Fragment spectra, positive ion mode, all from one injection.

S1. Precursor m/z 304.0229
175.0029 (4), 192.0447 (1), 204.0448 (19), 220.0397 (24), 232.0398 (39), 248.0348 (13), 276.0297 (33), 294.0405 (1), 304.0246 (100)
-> Reads as metal adduct ion. Confidence 0.57. Elutes at 2300 s.

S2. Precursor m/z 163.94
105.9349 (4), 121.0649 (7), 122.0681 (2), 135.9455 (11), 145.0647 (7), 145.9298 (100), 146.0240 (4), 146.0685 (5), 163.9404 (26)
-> Reads as inorganic or metal-containing ion. Confidence 0.80. Elutes at 2322 s.

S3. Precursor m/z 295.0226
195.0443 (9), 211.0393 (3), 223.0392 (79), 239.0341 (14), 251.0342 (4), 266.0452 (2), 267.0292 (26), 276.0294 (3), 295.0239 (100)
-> No confident match or formula. Elutes at 2326 s.

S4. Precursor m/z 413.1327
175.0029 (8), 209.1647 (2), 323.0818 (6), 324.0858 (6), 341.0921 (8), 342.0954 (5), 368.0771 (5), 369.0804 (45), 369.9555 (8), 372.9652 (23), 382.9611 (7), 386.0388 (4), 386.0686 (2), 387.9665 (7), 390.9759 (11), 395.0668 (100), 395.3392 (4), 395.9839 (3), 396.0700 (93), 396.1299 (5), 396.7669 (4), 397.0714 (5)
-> Likely iron adduct ion: FeC14H31NO9+. Confidence 0.69. Elutes at 2327 s.

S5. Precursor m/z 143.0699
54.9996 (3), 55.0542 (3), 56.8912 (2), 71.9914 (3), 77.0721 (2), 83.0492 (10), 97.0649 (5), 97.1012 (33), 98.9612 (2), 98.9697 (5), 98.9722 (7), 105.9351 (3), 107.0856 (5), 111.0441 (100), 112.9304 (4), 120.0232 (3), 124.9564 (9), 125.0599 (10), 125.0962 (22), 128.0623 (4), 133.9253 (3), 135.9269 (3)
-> No annotation. Elutes at 2345 s.

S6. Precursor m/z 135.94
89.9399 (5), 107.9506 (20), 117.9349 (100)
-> Reads as inorganic or metal-containing ion. Confidence 0.80. Elutes at 2345 s.

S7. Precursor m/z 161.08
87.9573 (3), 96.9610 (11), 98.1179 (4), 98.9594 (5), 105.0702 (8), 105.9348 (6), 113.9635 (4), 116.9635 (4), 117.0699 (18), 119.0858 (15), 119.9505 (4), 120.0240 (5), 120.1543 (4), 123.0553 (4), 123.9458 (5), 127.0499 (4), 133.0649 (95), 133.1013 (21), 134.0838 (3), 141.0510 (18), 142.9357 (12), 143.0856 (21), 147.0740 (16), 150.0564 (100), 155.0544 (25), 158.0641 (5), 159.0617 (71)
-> Unknown. Elutes at 2346 s.

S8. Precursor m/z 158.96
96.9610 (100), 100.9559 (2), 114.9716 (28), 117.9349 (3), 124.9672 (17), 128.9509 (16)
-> Reads as inorganic or metal-containing ion. Confidence 0.80. Elutes at 2350 s.

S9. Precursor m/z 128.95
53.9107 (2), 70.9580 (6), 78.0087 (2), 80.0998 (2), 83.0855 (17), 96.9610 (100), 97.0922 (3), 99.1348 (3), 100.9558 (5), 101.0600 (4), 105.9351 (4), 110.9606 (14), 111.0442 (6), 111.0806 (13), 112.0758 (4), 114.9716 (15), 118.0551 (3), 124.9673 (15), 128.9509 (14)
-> Reads as inorganic or metal-containing ion. Confidence 0.80. Elutes at 2354 s.

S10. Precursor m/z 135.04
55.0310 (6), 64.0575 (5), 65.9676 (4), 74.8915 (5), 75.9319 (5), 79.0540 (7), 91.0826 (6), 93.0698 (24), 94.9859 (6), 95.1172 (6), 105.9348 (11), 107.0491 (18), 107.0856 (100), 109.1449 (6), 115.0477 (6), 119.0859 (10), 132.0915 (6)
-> Unknown. Elutes at 2355 s.

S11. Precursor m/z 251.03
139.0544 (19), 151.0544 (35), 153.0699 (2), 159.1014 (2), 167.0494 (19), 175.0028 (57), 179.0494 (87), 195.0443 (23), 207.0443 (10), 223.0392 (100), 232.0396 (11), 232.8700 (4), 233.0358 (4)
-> Likely calcium adduct ion: CaC10H13NO2S+. Confidence 0.72. Elutes at 2356 s.

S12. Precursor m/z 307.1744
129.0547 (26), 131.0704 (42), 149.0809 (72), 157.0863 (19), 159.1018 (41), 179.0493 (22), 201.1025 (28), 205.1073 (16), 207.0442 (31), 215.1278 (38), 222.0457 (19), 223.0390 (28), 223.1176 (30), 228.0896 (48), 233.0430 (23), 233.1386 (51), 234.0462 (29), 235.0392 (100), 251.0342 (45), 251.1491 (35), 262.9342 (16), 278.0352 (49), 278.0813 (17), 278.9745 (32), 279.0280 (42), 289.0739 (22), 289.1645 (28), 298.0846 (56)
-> No confident match or formula. Elutes at 2362 s.

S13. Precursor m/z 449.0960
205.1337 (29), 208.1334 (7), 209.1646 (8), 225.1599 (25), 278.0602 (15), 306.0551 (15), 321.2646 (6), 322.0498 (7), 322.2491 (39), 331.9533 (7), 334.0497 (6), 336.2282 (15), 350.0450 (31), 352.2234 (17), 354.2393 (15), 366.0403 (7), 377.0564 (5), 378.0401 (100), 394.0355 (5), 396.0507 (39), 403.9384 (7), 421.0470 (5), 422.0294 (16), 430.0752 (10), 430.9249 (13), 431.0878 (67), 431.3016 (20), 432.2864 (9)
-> No confident match or formula. Elutes at 2368 s.

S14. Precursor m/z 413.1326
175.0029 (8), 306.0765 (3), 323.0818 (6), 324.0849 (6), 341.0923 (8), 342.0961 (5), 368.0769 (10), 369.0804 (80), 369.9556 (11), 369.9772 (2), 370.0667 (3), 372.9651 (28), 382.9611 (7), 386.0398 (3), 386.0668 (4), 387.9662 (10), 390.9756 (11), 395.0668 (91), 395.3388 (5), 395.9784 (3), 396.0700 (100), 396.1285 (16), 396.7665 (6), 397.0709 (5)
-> Likely iron adduct ion: FeC14H31NO9+. Confidence 0.69. Elutes at 2388 s.

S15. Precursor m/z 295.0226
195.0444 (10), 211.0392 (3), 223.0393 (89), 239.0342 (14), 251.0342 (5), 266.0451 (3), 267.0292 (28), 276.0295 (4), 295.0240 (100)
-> Not annotated. Elutes at 2388 s.

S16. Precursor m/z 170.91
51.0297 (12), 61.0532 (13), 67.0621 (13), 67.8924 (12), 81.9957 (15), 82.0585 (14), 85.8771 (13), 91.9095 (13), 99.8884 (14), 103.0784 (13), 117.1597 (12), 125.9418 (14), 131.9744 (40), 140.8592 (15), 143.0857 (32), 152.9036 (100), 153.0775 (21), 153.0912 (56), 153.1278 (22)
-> Unassigned. Elutes at 2393 s.

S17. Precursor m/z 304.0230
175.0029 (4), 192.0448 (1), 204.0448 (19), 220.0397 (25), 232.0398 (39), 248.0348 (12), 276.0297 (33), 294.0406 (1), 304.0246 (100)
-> Reads as metal adduct ion. Confidence 0.57. Elutes at 2396 s.

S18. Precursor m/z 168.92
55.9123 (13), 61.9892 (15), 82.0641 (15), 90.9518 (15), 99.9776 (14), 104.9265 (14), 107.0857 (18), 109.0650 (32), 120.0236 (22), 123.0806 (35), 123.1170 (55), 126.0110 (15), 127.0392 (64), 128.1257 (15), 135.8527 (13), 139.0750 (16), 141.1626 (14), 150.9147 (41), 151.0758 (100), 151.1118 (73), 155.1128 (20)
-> Unknown. Elutes at 2404 s.

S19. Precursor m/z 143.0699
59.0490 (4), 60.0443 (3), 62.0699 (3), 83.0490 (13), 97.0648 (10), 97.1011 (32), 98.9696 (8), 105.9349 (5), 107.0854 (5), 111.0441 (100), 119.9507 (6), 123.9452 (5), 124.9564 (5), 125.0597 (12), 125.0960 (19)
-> Unassigned. Elutes at 2406 s.

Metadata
Source given for the study: environmental samples
MS platform: LTQ Orbitrap Velos Pro
Study design: Stream water from hydraulic-fracturing-impacted and unimpacted streams was amended with the biocide DBNPA and incubated in microcosms. The study looks for DBNPA degradation products and brominated by-products over time in biotic and abiotic microcosms.
Sample: material: stream water; setting: East Elk stream; treatment: DBNPA biocide; microcosm type: biotic; time: day 0; health: hydraulic fracturing unimpacted
Study: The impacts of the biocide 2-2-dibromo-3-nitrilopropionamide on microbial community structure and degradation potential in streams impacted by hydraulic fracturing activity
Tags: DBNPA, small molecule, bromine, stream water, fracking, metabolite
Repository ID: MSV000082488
